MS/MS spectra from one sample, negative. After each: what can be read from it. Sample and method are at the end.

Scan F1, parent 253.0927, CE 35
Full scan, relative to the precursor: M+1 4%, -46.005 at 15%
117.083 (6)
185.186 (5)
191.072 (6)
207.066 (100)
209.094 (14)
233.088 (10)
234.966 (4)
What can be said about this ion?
Best ion formula, uncertain: C9H17O8-. A better scan would help confirm this. Some main peaks are unassigned, so the spectrum may be mixed. Elutes at 22.5 min.

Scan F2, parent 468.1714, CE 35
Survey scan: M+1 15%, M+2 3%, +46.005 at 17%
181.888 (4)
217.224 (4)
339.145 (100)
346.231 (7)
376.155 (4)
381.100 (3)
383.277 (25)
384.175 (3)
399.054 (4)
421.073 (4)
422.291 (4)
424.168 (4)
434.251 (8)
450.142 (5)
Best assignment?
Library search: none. Ranked ion formulas (unconfirmed): C18H30NO13- (score 0.28, explains 20%). Elutes at 23.4 min.

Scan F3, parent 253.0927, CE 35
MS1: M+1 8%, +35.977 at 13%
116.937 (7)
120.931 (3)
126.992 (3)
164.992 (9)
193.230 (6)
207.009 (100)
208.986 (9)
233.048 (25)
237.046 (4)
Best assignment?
Best ion formula, uncertain: C9H17O8-. Some main peaks are unassigned, so the spectrum may be mixed. Elutes at 22.9 min.

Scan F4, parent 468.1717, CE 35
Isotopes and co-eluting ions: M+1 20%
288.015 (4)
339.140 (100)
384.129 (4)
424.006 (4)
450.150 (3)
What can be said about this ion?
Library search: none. Ranked ion formulas (unconfirmed): C30H27ClNO2- (score 0.18, explains 56%). Elutes at 22.4 min.

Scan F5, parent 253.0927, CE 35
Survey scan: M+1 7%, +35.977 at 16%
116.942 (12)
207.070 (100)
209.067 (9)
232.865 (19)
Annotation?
Best ion formula, uncertain: C9H17O8-. Some main peaks are unassigned, so the spectrum may be mixed. Elutes at 23.0 min.

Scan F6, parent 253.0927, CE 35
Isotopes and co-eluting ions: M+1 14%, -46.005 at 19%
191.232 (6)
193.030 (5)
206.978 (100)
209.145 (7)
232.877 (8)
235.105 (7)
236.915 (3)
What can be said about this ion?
Best ion formula, uncertain: C9H17O8-. A better scan would help confirm this. Some main peaks are unassigned, so the spectrum may be mixed. Elutes at 22.1 min.

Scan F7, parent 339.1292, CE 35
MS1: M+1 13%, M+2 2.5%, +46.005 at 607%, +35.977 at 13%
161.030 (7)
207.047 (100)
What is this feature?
The ion is C13H23O10-. A better scan would help confirm this. Some main peaks are unassigned, so the spectrum may be mixed. Elutes at 23.3 min.

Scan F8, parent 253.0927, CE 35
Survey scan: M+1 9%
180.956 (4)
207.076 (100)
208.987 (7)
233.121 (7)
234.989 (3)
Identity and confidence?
Best ion formula, uncertain: C9H17O8-. A better scan would help confirm this. Some main peaks are unassigned, so the spectrum may be mixed. Elutes at 23.4 min.

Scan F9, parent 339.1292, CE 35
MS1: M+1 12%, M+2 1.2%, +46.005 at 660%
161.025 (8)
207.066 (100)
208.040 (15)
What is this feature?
Likely formula C13H24O10 ([M-H]-, ion C13H23O10-). Class: Organooxygen compounds. A better scan would help confirm this. Elutes at 22.1 min.
Assigned peaks: 161.025 C9H5O3- | 207.066 C11H11O4-

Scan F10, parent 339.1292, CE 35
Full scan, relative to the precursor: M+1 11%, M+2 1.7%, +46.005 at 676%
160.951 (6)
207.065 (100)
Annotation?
The ion is C13H23O10-. A better scan would help confirm this. Elutes at 22.5 min.

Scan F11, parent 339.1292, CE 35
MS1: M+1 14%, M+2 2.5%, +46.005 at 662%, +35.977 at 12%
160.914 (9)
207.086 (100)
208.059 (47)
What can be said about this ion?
The ion is C13H23O10-. A better scan would help confirm this. Elutes at 23.2 min.

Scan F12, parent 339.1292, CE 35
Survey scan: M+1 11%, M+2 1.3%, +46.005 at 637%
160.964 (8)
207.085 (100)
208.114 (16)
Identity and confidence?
The ion is C13H23O10-. A better scan would help confirm this. Some main peaks are unassigned, so the spectrum may be mixed. Elutes at 22.1 min.

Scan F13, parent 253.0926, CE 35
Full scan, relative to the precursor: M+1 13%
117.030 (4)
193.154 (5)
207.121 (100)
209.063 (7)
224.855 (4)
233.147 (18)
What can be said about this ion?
Best ion formula, uncertain: C9H17O8-. A better scan would help confirm this. Some main peaks are unassigned, so the spectrum may be mixed. Elutes at 22.6 min.

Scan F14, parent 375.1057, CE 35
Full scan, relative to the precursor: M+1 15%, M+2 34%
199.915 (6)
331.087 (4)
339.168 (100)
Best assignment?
Best ion formula, uncertain: C13H24ClO10-. Another ion of the same compound would help confirm this. Some main peaks are unassigned, so the spectrum may be mixed. Elutes at 23.2 min.

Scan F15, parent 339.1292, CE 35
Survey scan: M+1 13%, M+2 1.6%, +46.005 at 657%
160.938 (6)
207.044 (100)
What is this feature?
The ion is C13H23O10-. A better scan would help confirm this. Some main peaks are unassigned, so the spectrum may be mixed. Elutes at 22.4 min.

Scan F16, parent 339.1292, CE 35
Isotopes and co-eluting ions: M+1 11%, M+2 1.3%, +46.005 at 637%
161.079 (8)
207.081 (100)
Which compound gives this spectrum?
The ion is C13H23O10-. A better scan would help confirm this. Some main peaks are unassigned, so the spectrum may be mixed. Elutes at 22.0 min.

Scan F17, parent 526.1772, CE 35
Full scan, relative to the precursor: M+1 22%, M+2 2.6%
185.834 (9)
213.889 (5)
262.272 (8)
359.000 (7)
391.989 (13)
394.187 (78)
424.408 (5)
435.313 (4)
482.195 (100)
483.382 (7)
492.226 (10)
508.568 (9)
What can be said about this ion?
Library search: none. Ranked ion formulas (unconfirmed): C24H34NO8P2- (score 0.30, explains 42%). Elutes at 22.2 min.

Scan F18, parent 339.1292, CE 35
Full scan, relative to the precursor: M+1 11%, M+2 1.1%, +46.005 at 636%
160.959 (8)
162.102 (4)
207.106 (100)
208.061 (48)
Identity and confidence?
The ion is C13H23O10-. A better scan would help confirm this. Some main peaks are unassigned, so the spectrum may be mixed. Elutes at 22.0 min.

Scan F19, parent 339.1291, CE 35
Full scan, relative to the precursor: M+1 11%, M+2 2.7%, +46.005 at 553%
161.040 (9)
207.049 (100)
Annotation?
The ion is C13H23O10-. A better scan would help confirm this. Some main peaks are unassigned, so the spectrum may be mixed. Elutes at 23.2 min.

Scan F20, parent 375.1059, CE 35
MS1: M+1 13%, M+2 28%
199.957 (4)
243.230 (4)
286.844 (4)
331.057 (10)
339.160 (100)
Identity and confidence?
Best ion formula, uncertain: C13H24ClO10-. Another ion of the same compound would help confirm this. Some main peaks are unassigned, so the spectrum may be mixed. Elutes at 23.1 min.

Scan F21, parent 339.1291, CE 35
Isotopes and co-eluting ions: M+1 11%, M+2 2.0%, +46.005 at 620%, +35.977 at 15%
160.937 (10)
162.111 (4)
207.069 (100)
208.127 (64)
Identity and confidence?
The ion is C13H23O10-. A better scan would help confirm this. Some main peaks are unassigned, so the spectrum may be mixed. Elutes at 23.1 min.

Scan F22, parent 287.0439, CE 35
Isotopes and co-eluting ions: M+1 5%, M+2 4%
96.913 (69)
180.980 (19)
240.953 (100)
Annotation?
Reads as inorganic or metal-containing ion. Elutes at 23.2 min.

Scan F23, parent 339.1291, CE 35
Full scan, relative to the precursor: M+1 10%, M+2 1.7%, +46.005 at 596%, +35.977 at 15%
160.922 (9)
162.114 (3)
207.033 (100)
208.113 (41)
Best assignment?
The ion is C13H23O10-. A better scan would help confirm this. Some main peaks are unassigned, so the spectrum may be mixed. Elutes at 23.2 min.

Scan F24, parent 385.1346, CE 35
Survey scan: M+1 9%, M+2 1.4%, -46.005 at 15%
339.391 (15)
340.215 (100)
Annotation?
Best ion formula, uncertain: C14H25O12-. Another ion of the same compound would help confirm this. Some main peaks are unassigned, so the spectrum may be mixed. Elutes at 22.5 min.

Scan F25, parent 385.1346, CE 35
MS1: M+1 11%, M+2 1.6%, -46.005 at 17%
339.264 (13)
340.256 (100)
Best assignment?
Best ion formula, uncertain: C14H25O12-. Another ion of the same compound would help confirm this. Some main peaks are unassigned, so the spectrum may be mixed. Elutes at 23.0 min.

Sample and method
Listed for the study as a whole: Petroselinum crispum, blank sample
Acquired on: LTQ-FT (Thermo Fisher Scientific)
Run details: cultivar: Paramount; organism: Petroselinum crispum; tissue: root; treatment: cultivation shelf grown
Title: LC-MS analysis of parsley
